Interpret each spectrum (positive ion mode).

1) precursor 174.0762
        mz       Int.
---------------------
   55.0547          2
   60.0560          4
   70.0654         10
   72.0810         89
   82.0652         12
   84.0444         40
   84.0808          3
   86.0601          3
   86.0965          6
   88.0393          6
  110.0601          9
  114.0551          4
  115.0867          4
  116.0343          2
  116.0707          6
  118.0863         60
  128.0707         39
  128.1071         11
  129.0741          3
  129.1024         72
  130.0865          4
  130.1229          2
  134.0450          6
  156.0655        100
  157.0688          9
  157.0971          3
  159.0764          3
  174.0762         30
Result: Likely formula C7H11NO4 ([M+H]+, ion C7H12NO4+). Confidence 0.82. RT 20 s.
Peak formulas, by exact mass: 70.0654 = C4H8N+ loss of C3H4O4 | 72.0810 = C4H10N+ loss of C3H2O4 | 82.0652 = C5H8N+ loss of C2H4O4 | 84.0444 = C4H6NO+ loss of C3H6O3 | 86.0965 = C5H12N+ loss of C2O4 | 88.0393 = C3H6NO2+ loss of C4H6O2 | 110.0601 = C6H8NO+ loss of CH2O2 + H2O | 114.0551 = C5H8NO2+ loss of C2H4O2 | 116.0707 = C5H10NO2+ loss of C2H2O2 | 118.0863 = C5H12NO2+ loss of C2O2 | 128.0707 = C6H10NO2+ loss of CH2O2 | 130.0865 = C6H12NO2+ loss of CO2 | 134.0450 = C4H8NO4+ loss of C3H4 | 156.0655 = C7H10NO3+ loss of H2O | 174.0762 = precursor

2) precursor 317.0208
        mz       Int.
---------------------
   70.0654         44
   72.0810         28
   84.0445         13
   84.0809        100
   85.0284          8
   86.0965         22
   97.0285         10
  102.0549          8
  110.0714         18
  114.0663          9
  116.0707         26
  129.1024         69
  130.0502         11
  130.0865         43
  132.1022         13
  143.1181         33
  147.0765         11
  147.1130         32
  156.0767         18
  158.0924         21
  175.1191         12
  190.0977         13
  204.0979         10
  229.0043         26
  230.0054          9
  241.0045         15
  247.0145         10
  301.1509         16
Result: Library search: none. Formula: undetermined. Small ions: 130.0502 C5H8NO3+, 116.0707 C5H10NO2+, 114.0663 C4H8N3O+, 110.0714 C5H8N3+, 102.0549 C4H8NO2+, 97.0285 C5H5O2+, 86.0965 C5H12N+, 85.0284 C4H5O2+, 84.0809 C5H10N+, 84.0445 C4H6NO+, 72.0810 C4H10N+, 70.0654 C4H8N+. RT 15 s.

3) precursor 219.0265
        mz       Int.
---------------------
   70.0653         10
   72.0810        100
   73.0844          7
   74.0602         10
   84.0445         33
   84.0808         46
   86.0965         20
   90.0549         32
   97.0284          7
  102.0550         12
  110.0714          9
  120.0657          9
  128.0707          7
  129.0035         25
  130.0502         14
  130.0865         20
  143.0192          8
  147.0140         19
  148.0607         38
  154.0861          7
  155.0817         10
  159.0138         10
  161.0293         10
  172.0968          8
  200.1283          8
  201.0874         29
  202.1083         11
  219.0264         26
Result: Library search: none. Formula: undetermined. Small ions: 130.0502 C5H8NO3+, 110.0714 C5H8N3+, 102.0550 C4H8NO2+, 97.0284 C5H5O2+, 90.0549 C3H8NO2+, 84.0445 C4H6NO+, 74.0602 C3H8NO+, 70.0653 C4H8N+. RT 16 s.

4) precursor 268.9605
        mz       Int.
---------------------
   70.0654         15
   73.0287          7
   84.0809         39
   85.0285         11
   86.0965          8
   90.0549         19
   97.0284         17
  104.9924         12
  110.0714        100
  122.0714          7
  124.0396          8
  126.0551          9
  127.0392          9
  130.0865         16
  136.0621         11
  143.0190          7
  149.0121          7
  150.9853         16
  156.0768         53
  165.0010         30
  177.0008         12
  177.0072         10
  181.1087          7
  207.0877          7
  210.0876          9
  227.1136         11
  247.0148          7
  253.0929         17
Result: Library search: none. Formula: undetermined. Small ions: 85.0285 C4H5O2+. RT 15 s.

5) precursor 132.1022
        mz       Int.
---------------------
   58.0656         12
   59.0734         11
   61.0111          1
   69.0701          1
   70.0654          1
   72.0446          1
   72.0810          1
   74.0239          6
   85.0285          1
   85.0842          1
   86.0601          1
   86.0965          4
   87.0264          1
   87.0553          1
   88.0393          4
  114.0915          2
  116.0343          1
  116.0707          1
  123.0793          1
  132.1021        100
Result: Likely formula C6H13NO2 ([M+H]+, ion C6H14NO2+). Confidence 0.81. RT 17 s.
Peak formulas, by exact mass: 58.0656 = C3H8N+ loss of C3H6O2 | 69.0701 = C5H9+ loss of CH5NO2 | 70.0654 = C4H8N+ loss of C2H6O2 | 72.0446 = C3H6NO+ loss of C3H8O | 72.0810 = C4H10N+ loss of C2H4O2 | 74.0239 = C2H4NO2+ loss of C4H10 | 86.0601 = C4H8NO+ loss of C2H6O | 86.0965 = C5H12N+ loss of CH2O2 | 88.0393 = C3H6NO2+ loss of C3H8 | 114.0915 = C6H12NO+ loss of H2O | 116.0707 = C5H10NO2+ loss of CH4 | 132.1021 = precursor
Candidates, with the chance of each: Leucine, CC(C)CC(N)C(=O)O as [M+H]+: 0.06 | Alanine betaine, CC(C(=O)[O-])[N+](C)(C)C as [M+H]+: 0.04 | 2-hydroxy-4,4-dimethylmorpholin-4-ium, C[N+]1(C)CCOC(O)C1 as [M]+: 0.03 | not listed: 0.87

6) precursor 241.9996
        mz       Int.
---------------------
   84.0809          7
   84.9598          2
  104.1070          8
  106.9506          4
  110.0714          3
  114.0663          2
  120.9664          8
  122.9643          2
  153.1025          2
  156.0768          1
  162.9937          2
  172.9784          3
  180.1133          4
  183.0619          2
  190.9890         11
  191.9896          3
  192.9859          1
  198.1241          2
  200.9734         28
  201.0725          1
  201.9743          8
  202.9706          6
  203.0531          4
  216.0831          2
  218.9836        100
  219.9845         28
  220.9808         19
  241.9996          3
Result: Likely inorganic or metal-containing ion. Confidence 0.80. RT 14 s.

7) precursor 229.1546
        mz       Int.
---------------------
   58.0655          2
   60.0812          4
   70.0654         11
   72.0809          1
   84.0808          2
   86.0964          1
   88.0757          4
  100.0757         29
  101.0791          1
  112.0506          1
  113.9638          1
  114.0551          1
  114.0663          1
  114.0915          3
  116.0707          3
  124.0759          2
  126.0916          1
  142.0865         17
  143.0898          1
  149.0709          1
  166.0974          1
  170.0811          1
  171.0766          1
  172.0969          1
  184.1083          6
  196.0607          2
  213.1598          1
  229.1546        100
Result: Tentatively Tmap, CC(C(=O)N1CCCC1C(=O)[O-])[N+](C)(C)C (C11H21N2O3, [M]+). Class: Carboxylic acids and derivatives. Confidence 0.62. RT 18 s.
Peak formulas, by exact mass: 58.0655 = C3H8N+ loss of C8H13NO3 | 60.0812 = C3H10N+ loss of C8H11NO3 | 70.0654 = C4H8N+ loss of C7H13NO3 | 72.0809 = C4H10N+ loss of C7H11NO3 | 84.0808 = C5H10N+ loss of C6H11NO3 | 88.0757 = C4H10NO+ loss of C7H11NO2 | 100.0757 = C5H10NO+ loss of C6H11NO2 | 114.0551 = C5H8NO2+ loss of C6H13NO | 114.0915 = C6H12NO+ loss of C5H9NO2 | 116.0707 = C5H10NO2+ loss of C6H11NO | 124.0759 = C7H10NO+ loss of C4H11NO2 | 142.0865 = C7H12NO2+ loss of C4H9NO | 170.0811 = C8H12NO3+ loss of C3H9N | 229.1546 = precursor
Candidates for C11H20N2O3 [M]+, with the chance of each: Tmap, CC(C(=O)N1CCCC1C(=O)[O-])[N+](C)(C)C: 0.62 | not listed: 0.38

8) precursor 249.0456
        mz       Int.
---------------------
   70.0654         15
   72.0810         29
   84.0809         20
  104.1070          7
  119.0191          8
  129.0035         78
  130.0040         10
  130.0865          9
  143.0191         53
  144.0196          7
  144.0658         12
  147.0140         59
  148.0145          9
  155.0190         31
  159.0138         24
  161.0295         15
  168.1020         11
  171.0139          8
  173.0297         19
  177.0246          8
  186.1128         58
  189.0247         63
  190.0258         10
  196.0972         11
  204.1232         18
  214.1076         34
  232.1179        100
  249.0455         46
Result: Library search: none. Formula: undetermined. Mass differences fit C2H4O2 to 189.0247. RT 16 s.

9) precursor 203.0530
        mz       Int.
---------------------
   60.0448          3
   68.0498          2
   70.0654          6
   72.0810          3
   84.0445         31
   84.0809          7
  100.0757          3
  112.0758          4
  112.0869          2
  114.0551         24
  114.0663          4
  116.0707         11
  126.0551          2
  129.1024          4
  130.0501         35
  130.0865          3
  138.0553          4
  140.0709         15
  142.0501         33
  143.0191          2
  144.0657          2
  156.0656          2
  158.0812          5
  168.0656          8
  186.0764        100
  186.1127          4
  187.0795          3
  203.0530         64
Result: Tentative composition C6H12NaO6+. This scan alone may not settle the call. Some main peaks are unassigned, so the spectrum may be mixed. RT 17 s.

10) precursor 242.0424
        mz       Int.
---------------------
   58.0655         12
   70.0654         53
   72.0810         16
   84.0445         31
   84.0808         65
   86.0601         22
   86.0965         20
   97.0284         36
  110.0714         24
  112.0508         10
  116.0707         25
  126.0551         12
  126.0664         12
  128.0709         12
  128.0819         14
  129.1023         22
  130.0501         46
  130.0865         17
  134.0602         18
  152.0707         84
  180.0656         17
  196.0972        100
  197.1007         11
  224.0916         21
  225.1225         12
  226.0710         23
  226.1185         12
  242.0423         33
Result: Tentative composition C8H13KNO5+. Confidence 0.50. RT 19 s.
Peak formulas, by exact mass: 58.0655 = C3H8N+ loss of C5H5KO5 | 70.0654 = C4H8N+ loss of C4H5KO5 | 72.0810 = C4H10N+ loss of C4H3KO5 | 84.0445 = C4H6NO+ loss of C4H7KO4 | 84.0808 = C5H10N+ loss of C3H3KO5 | 86.0601 = C4H8NO+ loss of C4H5KO4 | 86.0965 = C5H12N+ loss of C3HKO5 | 97.0284 = C5H5O2+ loss of C3H8KNO3 | 116.0707 = C5H10NO2+ loss of C3H3KO3 | 126.0551 = C6H8NO2+ loss of C2H5KO3 | 128.0709 = C6H10NO2+ loss of C2H3KO3 | 130.0501 = C5H8NO3+ loss of C3H5KO2 | 130.0865 = C6H12NO2+ loss of C2HKO3 | 134.0602 = C8H8NO+ loss of H5KO4 | 152.0707 = C8H10NO2+ loss of H3KO3 | 242.0423 = precursor

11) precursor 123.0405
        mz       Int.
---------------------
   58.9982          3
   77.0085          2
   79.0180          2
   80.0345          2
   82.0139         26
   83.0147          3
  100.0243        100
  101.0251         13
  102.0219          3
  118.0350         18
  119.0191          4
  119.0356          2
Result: Probably not a sample metabolite as such: magnesium adduct ion, MgC4H7N2O+. Confidence 0.89. RT 13 s.

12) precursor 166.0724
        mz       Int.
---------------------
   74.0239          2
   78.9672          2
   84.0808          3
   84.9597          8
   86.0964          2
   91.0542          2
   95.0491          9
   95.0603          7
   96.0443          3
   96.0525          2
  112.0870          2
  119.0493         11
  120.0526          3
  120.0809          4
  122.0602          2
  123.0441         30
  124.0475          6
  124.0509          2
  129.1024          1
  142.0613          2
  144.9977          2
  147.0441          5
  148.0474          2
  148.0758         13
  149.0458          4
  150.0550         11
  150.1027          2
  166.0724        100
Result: Tentative composition C6H8N5O+. RT 19 s.

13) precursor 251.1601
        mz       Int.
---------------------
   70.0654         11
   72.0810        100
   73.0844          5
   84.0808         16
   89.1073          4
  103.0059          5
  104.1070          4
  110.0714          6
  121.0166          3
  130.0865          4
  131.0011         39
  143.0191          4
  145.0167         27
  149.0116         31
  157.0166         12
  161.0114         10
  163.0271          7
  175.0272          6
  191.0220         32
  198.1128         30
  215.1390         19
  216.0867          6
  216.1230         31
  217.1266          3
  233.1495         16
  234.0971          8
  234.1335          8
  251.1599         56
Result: Likely formula C10H22N2O5 ([M+H]+, ion C10H23N2O5+). This scan alone may not settle the call. Confidence 0.93. RT 14 s.
Peak formulas, by exact mass: 70.0654 = C4H8N+ loss of C6H15NO5 | 72.0810 = C4H10N+ loss of C6H13NO5 | 84.0808 = C5H10N+ loss of C5H13NO5 | 89.1073 = C4H13N2+ loss of C6H10O5 | 104.1070 = C5H14NO+ loss of C5H9NO4 | 198.1128 = C10H16NO3+ loss of 2 H2O + NH3 | 215.1390 = C10H19N2O3+ loss of 2 H2O | 216.1230 = C10H18NO4+ loss of H2O + NH3 | 233.1495 = C10H21N2O4+ loss of H2O | 234.1335 = C10H20NO5+ loss of NH3 | 251.1599 = precursor

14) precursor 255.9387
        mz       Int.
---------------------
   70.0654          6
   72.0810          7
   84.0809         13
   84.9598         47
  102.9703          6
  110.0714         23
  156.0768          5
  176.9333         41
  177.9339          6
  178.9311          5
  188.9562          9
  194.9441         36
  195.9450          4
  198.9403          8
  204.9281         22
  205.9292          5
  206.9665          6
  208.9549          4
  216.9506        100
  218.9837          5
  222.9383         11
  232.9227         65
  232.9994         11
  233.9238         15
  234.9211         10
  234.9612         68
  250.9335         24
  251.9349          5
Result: Likely inorganic or metal-containing ion. Confidence 0.80. RT 13 s.

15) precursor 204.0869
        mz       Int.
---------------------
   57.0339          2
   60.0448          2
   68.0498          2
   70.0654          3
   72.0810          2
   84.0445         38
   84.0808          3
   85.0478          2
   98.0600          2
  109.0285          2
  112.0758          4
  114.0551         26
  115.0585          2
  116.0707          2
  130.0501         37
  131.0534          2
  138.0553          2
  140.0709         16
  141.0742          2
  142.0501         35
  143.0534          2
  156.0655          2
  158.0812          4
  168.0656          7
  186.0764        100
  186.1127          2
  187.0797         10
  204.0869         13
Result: Likely formula C8H13NO5 ([M+H]+, ion C8H14NO5+). Class: Carboxylic acids and derivatives. Confidence 0.85. RT 18 s.
Peak formulas, by exact mass: 84.0445 = C4H6NO+ loss of C4H8O4 | 114.0551 = C5H8NO2+ loss of C3H6O3 | 130.0501 = C5H8NO3+ loss of C3H6O2 | 140.0709 = C7H10NO2+ loss of CH2O2 + H2O | 142.0501 = C6H8NO3+ loss of C2H6O2 | 168.0656 = C8H10NO3+ loss of 2 H2O | 186.0764 = C8H12NO4+ loss of H2O | 204.0869 = precursor

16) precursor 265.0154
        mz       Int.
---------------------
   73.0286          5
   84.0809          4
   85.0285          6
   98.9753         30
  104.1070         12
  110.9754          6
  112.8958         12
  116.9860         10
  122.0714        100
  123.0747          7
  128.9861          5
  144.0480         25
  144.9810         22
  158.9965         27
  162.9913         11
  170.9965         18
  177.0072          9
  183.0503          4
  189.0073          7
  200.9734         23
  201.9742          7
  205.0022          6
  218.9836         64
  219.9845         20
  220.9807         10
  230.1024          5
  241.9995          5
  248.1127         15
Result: Likely metal adduct ion. Confidence 0.56. RT 14 s.

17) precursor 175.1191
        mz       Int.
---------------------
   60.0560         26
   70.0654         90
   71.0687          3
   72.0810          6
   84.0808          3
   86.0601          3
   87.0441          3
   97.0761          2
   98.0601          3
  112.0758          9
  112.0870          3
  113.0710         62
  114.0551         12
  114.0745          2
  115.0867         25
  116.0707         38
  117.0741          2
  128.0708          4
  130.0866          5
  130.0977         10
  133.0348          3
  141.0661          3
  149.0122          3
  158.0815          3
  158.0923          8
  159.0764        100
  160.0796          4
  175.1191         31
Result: Arginine, NC(N)=NCCCC(N)C(=O)O; C6H14N4O2, [M+H]+. No standard was run. Class: Carboxylic acids and derivatives. Confidence 0.91. RT 16 s.
Peak formulas, by exact mass: 70.0654 = C4H8N+ loss of C2H7N3O2 | 72.0810 = C4H10N+ loss of C2H5N3O2 | 113.0710 = C5H9N2O+ loss of CH6N2O | 114.0551 = C5H8NO2+ loss of CH7N3 | 115.0867 = C5H11N2O+ loss of CH4N2O | 116.0707 = C5H10NO2+ (piece *CCCC(N)C(=O)O) | 130.0977 = C5H12N3O+ loss of CH3NO | 158.0923 = C6H12N3O2+ loss of NH3 | 175.1191 = precursor
Candidates for C6H14N4O2 [M+H]+, with the chance of each: Arginine, NC(N)=NCCCC(N)C(=O)O: 0.91 | not listed: 0.09

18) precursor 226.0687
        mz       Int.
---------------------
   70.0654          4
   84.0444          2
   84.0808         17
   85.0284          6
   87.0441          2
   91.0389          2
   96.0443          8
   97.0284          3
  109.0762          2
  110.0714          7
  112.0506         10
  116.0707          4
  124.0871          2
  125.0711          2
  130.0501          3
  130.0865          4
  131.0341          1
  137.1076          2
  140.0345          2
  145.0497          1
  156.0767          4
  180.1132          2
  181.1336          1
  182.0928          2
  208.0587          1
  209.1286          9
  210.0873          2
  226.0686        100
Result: Tentative composition C8H13NNaO5+. This scan alone may not settle the call. Confidence 0.69. RT 18 s.
Peak formulas, by exact mass: 70.0654 = C4H8N+ loss of C4H5NaO5 | 84.0444 = C4H6NO+ loss of C4H7NaO4 | 84.0808 = C5H10N+ loss of C3H3NaO5 | 85.0284 = C4H5O2+ loss of C4H8NNaO3 | 87.0441 = C4H7O2+ loss of C4H6NNaO3 | 91.0389 = C3H7O3+ loss of C5H6NNaO2 | 96.0443 = C5H6NO+ loss of C3H7NaO4 | 97.0284 = C5H5O2+ loss of C3H8NNaO3 | 116.0707 = C5H10NO2+ loss of C3H3NaO3 | 130.0501 = C5H8NO3+ loss of C3H5NaO2 | 130.0865 = C6H12NO2+ loss of C2HNaO3 | 131.0341 = C5H7O4+ loss of C3H6NNaO | 140.0345 = C6H6NO3+ loss of C2H7NaO2 | 145.0497 = C6H9O4+ loss of C2H4NNaO | 208.0587 = C8H11NNaO4+ loss of H2O | 226.0686 = precursor

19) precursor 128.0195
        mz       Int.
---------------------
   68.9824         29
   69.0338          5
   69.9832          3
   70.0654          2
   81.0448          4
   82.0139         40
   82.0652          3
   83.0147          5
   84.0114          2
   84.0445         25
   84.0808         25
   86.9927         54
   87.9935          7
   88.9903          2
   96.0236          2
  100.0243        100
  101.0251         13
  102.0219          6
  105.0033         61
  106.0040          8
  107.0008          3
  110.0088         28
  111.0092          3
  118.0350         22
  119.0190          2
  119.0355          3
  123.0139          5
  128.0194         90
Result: Probably not a sample metabolite as such: magnesium adduct ion, MgC3H6NO3+. Confidence 0.73. RT 14 s.
